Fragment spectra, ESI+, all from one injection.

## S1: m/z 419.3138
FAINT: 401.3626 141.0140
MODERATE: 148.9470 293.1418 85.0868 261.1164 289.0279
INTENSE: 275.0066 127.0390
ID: The ion is C26H43O4+. A better scan would help confirm this. Much of the strong signal is not assigned to this ion. Observed at 2122 s.

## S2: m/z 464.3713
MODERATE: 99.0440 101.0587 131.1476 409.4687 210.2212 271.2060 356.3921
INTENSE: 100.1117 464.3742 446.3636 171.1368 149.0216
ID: Ion formula probably C28H50NO4+. A better scan would help confirm this. Observed at 2122 s.
Peaks:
- m/z 99.0440 C5H7O2+
- m/z 101.0587 C5H9O2+
- m/z 171.1368 C10H19O2+
- m/z 210.2212 C14H28N+
- m/z 464.3742 C28H50NO4+ (precursor)

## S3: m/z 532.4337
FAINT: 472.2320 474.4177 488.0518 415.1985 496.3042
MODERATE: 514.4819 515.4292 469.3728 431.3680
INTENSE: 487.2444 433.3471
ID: Ion formula probably C33H58NO4+. Observed at 2136 s.

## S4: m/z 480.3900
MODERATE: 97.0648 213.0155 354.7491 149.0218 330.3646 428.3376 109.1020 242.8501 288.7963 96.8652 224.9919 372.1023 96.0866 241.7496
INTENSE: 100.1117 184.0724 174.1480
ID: By mass alone: 100.1117 C6H14N+, 97.0648 C6H9O+. Observed at 2136 s.

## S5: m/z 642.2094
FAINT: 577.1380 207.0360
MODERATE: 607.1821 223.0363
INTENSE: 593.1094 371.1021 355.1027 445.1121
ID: Reads as siloxane background ion. A better scan would help confirm this. Observed at 2144 s.

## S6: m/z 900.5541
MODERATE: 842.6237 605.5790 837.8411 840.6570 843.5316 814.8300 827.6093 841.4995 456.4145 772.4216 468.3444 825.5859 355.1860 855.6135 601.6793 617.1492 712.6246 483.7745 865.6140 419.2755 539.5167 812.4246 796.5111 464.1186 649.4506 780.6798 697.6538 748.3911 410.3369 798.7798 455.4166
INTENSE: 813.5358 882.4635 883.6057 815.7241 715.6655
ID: Ion formula probably C47H83NO13P+. Another ion of the same compound would help confirm this. Much of the strong signal is not assigned to this ion. Observed at 2153 s.

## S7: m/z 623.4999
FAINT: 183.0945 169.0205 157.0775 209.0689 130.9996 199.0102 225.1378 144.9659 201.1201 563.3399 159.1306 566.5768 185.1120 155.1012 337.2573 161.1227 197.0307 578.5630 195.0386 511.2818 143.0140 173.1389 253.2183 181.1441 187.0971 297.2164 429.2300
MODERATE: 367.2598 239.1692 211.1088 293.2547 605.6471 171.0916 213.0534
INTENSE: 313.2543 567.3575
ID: The ion is C41H67O4+. A better scan would help confirm this. Observed at 2155 s.

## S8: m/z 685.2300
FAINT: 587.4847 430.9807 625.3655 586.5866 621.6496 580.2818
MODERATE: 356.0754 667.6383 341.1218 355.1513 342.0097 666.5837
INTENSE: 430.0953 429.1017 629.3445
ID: Reads as siloxane background ion. A better scan would help confirm this. Observed at 2157 s.

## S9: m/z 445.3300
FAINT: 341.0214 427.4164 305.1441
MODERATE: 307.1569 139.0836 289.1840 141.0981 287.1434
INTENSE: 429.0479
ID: Reads as siloxane background ion. A better scan would help confirm this. Observed at 2165 s.

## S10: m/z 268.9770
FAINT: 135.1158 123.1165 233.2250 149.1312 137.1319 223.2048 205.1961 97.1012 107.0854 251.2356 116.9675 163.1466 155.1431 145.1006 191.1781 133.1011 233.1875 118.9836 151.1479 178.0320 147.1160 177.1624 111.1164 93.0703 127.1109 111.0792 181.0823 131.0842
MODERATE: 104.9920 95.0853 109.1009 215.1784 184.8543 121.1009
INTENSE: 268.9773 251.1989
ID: Not annotated. Observed at 2172 s.

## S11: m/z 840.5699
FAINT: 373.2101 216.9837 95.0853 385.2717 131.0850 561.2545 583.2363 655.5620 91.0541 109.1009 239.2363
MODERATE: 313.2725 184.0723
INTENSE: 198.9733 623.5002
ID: Ion formula probably C46H83NO10P+. Observed at 2176 s.
Peaks:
- m/z 91.0541 C7H7+
- m/z 95.0853 C7H11+
- m/z 109.1009 C8H13+
- m/z 131.0850 C10H11+
- m/z 184.0723 C5H15NO4P+
- m/z 239.2363 C16H31O+
- m/z 313.2725 C19H37O3+
- m/z 655.5620 C43H75O4+

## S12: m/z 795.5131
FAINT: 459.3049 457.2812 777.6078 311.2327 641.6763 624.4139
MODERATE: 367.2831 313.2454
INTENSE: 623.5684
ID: Likely formula C44H77O11P ([M+H-H2O]+, ion C44H76O10P+). A better scan would help confirm this. Observed at 2178 s.
Peaks:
- m/z 311.2327 C15H36O4P+
- m/z 367.2831 C22H39O4+
- m/z 459.3049 C21H48O8P+

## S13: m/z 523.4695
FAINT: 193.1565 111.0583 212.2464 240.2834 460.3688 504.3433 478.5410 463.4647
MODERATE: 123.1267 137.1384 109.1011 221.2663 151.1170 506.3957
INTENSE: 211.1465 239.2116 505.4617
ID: Ion formula probably C33H63O4+. Observed at 2185 s.
Peaks:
- m/z 109.1011 C8H13+
- m/z 211.1465 C16H19+
- m/z 505.4617 C33H61O3+

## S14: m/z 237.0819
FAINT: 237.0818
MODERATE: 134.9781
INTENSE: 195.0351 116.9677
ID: Reads as calcium adduct ion (CaC8H21O3S+). Observed at 2186 s.

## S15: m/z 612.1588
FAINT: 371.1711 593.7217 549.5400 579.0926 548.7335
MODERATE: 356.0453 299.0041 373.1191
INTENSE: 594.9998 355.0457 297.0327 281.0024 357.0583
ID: Reads as siloxane background ion. A better scan would help confirm this. Observed at 2190 s.

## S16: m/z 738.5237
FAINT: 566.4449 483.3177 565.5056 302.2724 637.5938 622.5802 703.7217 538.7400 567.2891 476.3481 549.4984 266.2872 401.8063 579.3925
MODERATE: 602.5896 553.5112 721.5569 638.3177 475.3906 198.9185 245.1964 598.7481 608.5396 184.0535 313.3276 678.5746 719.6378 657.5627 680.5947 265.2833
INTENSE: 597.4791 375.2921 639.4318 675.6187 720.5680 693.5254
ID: Ion formula probably C38H77NO10P+. A better scan would help confirm this. Observed at 2194 s.

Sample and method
Source: Mus musculus
MS platform: LTQ Orbitrap Velos
Method: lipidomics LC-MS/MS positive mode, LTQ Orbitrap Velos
Time: 1 days
Material: lung
Title: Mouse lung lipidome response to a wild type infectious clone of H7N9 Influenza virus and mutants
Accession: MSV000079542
